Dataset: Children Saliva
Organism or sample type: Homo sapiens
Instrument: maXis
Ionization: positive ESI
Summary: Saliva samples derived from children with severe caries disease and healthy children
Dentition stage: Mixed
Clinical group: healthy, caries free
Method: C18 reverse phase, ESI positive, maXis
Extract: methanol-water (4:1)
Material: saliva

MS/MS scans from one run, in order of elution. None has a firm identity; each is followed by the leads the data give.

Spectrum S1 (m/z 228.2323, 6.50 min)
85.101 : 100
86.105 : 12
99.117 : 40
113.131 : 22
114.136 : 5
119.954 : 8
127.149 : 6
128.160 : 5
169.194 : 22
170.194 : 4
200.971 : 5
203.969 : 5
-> Composition C14H30NO+; not identified further. A better scan would help confirm this.
Peak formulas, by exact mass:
- 169.194 C12H25+ (loss of C2H5NO)
- 99.117 C7H15+ (loss of C7H15NO)
- 85.101 C6H13+ (loss of C8H17NO)

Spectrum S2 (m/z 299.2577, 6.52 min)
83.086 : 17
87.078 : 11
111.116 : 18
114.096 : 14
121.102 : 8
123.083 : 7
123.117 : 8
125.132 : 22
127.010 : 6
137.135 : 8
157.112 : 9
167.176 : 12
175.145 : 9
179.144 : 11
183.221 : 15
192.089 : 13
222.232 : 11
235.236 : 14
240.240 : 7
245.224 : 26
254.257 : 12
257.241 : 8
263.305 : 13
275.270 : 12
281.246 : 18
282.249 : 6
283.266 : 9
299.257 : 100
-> Composition C18H35O3+; not identified further.

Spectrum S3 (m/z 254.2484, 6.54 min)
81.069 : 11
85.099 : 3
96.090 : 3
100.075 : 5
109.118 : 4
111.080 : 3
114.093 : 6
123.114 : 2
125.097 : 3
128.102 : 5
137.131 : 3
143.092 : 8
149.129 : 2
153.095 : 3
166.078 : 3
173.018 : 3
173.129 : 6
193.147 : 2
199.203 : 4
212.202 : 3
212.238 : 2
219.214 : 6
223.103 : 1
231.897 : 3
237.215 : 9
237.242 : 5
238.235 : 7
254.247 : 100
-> Ion C16H32NO+, likely [M+H]+ of C16H31NO; structure open.

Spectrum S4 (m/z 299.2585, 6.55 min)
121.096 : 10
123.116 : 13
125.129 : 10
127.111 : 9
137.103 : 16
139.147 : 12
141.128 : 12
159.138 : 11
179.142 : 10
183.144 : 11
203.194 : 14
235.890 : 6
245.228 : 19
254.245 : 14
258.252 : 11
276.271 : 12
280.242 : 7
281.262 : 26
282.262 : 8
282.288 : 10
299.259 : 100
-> Ion C18H35O3+, likely [M+H]+ of C18H34O3; structure open.

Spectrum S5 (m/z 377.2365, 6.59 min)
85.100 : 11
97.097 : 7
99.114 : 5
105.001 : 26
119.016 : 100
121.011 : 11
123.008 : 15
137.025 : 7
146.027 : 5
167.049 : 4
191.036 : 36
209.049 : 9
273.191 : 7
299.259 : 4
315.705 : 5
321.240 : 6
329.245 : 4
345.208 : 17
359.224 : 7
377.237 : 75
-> Ion formula probably C19H37O5S+.
Peak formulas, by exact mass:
- 377.237 C19H37O5S+ precursor
- 359.224 C19H35O4S+ (loss of H2O)
- 345.208 C18H33O4S+ (loss of CH4O)
- 299.259 C18H35O3+ (loss of CH2O2S)
- 209.049 C7H13O5S+ (loss of C12H24)
- 191.036 C7H11O4S+ (loss of C12H26O)
- 121.011 C7H5S+
- 119.016 C4H7O2S+
- 105.001 C3H5O2S+
- 85.100 C6H13+

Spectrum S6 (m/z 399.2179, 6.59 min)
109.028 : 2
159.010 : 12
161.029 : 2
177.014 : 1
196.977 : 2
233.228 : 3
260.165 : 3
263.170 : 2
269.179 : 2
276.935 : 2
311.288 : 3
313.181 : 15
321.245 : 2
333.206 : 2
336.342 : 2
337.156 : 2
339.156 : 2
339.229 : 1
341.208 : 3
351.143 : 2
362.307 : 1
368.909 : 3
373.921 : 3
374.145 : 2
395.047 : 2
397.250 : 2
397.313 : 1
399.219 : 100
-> Ion formula probably C24H31O5+.

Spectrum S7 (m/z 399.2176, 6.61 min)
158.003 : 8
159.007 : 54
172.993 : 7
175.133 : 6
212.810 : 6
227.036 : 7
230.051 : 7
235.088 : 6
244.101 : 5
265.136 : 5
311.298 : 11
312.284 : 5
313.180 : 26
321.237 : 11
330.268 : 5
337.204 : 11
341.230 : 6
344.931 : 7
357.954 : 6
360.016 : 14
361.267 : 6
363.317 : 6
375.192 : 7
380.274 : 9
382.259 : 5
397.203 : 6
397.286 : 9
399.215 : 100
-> Ion formula probably C24H31O5+.

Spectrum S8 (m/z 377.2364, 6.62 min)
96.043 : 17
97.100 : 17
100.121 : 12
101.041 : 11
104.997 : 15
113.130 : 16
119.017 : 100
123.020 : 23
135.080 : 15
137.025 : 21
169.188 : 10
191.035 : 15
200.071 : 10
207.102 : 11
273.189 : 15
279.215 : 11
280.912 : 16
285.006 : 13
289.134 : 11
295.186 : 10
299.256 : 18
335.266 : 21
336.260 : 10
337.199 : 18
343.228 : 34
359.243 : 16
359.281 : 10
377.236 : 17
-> Ion formula probably C19H37O5S+. A better scan would help confirm this.

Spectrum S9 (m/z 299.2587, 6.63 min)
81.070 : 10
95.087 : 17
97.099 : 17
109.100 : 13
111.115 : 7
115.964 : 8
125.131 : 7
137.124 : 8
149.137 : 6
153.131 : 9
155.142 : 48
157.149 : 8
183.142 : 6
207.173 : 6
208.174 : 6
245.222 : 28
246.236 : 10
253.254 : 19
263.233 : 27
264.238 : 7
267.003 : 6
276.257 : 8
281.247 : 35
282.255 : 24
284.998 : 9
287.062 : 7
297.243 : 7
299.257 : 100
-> Composition C18H35O3+; not identified further.

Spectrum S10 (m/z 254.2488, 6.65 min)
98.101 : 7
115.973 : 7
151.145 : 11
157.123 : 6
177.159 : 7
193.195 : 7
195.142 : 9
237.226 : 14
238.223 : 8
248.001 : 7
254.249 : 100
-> Ion formula probably C16H32NO+. A better scan would help confirm this.

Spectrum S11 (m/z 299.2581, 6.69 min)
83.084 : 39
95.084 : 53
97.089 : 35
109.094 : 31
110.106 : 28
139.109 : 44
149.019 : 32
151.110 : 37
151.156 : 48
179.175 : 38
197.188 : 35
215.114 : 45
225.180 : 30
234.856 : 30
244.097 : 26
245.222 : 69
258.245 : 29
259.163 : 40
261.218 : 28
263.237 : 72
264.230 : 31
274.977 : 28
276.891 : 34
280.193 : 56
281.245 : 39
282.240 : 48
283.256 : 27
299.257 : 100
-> Composition C18H35O3+; not identified further. Some main peaks are unassigned, so the spectrum may be mixed.

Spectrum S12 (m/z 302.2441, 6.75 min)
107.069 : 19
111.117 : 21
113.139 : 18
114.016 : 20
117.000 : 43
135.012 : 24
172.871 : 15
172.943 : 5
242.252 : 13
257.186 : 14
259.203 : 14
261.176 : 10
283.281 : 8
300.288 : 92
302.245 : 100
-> Ion formula probably C18H33NNaO+. This ion alone may not settle the call. Some main peaks are unassigned, so the spectrum may be mixed.

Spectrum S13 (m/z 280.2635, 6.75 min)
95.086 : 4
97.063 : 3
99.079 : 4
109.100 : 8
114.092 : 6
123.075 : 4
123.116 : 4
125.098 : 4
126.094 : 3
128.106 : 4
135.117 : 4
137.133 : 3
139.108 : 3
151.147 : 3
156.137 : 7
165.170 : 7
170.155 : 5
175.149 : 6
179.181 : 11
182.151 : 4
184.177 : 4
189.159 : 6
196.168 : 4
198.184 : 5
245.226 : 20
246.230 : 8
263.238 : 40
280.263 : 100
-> Tentatively the lipid FA 18:2 amide (C18H33NO, [M+H]+).
Peak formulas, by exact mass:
- 280.263 C18H34NO+ precursor
- 263.238 C18H31O+ (loss of NH3)
- 245.226 C18H29+ (loss of H2O + NH3)
- 198.184 C12H24NO+ (loss of C6H10)
- 196.168 C12H22NO+ (loss of C6H12)
- 170.155 C10H20NO+ (loss of C8H14)
- 156.137 C9H18NO+ (loss of C9H16)
- 151.147 C11H19+ (loss of C7H15NO)
- 137.133 C10H17+ (loss of C8H17NO)
- 135.117 C10H15+ (loss of C8H19NO)
- 128.106 C7H14NO+ (loss of C11H20)
- 123.116 C9H15+ (loss of C9H19NO)
- 114.092 C6H12NO+ (loss of C12H22)
- 95.086 C7H11+ (loss of C11H23NO)

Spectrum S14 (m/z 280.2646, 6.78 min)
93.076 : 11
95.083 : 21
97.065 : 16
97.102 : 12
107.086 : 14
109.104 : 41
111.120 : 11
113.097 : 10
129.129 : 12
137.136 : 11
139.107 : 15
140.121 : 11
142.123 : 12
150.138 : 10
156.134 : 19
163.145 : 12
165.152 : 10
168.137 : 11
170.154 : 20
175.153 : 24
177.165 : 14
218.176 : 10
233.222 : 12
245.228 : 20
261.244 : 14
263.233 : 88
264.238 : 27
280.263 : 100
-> Ion formula probably C18H34NO+. Some main peaks are unassigned, so the spectrum may be mixed.

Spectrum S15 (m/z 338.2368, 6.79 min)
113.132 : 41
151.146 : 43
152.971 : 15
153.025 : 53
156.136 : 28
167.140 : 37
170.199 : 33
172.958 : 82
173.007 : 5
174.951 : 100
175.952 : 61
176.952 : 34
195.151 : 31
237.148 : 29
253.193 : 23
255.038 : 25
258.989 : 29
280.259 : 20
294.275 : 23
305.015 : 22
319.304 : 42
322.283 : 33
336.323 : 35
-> Ion formula probably C16H36NO4S+. A better scan would help confirm this. Some main peaks are unassigned, so the spectrum may be mixed.

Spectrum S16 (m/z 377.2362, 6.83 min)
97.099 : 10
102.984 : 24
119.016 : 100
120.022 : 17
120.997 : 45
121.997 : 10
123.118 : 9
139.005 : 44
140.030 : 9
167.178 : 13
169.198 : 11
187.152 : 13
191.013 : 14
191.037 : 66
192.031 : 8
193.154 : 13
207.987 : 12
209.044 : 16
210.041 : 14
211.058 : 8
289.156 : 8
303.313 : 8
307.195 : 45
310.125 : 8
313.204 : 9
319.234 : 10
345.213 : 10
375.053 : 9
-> Ion C19H37O5S+, likely [M+H]+ of C19H36O5S; structure open.
Peak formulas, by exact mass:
- 307.195 C15H31O4S+ (loss of C4H6O)
- 191.037 C7H11O4S+ (loss of C12H26O)
- 187.152 C11H23S+ (loss of C8H14O5)
- 139.005 C3H7O4S+
- 119.016 C4H7O2S+
- 102.984 C3H3O2S+

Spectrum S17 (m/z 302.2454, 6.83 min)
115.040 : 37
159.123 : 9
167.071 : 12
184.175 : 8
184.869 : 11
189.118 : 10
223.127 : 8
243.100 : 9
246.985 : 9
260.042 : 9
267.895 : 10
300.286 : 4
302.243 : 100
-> Composition C18H33NNaO+; not identified further. This ion alone may not settle the call.

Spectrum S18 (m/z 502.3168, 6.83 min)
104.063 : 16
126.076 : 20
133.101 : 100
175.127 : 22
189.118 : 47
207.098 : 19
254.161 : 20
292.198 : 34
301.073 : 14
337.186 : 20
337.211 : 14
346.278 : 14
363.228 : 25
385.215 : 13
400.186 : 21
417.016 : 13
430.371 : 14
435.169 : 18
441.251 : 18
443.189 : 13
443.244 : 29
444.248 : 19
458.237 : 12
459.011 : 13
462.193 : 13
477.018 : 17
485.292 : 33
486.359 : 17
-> Ion formula probably C29H44NO6+. A better scan would help confirm this. Some main peaks are unassigned, so the spectrum may be mixed.

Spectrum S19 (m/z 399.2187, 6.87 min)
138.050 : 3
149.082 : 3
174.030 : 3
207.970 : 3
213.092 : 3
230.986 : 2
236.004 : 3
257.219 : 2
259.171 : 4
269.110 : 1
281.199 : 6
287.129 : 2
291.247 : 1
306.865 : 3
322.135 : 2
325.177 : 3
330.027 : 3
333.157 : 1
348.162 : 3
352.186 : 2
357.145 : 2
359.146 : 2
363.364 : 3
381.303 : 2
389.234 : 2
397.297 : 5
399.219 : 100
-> Ion formula probably C19H36NaO5S+. This ion alone may not settle the call.
